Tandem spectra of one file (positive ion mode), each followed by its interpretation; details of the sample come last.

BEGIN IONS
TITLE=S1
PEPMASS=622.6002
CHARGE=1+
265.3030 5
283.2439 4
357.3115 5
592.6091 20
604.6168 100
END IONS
Likely inorganic or metal-containing ion. This scan alone may not settle the call. Observed at 60.5 min.

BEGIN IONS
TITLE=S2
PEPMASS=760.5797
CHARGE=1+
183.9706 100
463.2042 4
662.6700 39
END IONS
Ion formula probably C42H83NO8P+. This scan alone may not settle the call. Much of the strong signal is not assigned to this ion. Observed at 60.6 min.

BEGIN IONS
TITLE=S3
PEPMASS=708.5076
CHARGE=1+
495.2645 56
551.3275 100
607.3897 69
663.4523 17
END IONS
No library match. Formula candidates: C44H71NO4P+, score 0.11. Precursor loses C2H7N to 663.4523. Observed at 60.6 min.

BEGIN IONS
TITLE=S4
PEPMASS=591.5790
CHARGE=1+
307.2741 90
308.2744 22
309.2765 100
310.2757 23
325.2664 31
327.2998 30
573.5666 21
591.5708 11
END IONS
The ion is C38H75N2O2+. This scan alone may not settle the call. Observed at 60.7 min.

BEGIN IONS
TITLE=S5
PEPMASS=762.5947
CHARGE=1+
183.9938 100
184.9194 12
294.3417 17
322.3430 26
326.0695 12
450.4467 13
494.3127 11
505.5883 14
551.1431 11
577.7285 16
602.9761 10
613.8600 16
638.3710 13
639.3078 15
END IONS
Ion formula probably C42H85NO8P+. This scan alone may not settle the call. Observed at 60.7 min.

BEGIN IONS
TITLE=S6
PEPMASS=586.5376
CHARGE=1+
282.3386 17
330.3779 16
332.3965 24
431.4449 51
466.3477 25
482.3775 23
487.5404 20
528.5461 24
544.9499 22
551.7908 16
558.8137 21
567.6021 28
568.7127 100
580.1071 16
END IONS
Ion formula probably C35H72NO5+. This scan alone may not settle the call. Observed at 60.8 min.

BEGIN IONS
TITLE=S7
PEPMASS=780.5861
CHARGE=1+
361.3107 22 C24H41O2+
389.4254 7
392.2961 25
420.3135 100
737.6172 24
762.6523 23
END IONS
Ion formula probably C45H83NO7P+. Likely class: Glycerophospholipids. Observed at 60.8 min.

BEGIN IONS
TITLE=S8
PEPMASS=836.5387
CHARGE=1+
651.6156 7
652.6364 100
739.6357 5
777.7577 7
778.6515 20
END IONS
Ion formula probably C46H79NO10P+. This scan alone may not settle the call. Much of the strong signal is not assigned to this ion. Observed at 60.8 min.

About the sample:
Sample origin: Mus musculus
Acquired on: LTQ Orbitrap Velos
Sample: time: 6 days; treatment: wild-type West Nile virus; method: LC-MS/MS lipidomics, positive mode, C18 150 mm; material: brain cortex; extract: MPLEx chloroform/methanol, lipid phase; strain: C57BL/6J
Study: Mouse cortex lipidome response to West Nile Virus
Keywords: omics, lipidomics, WNV
MassIVE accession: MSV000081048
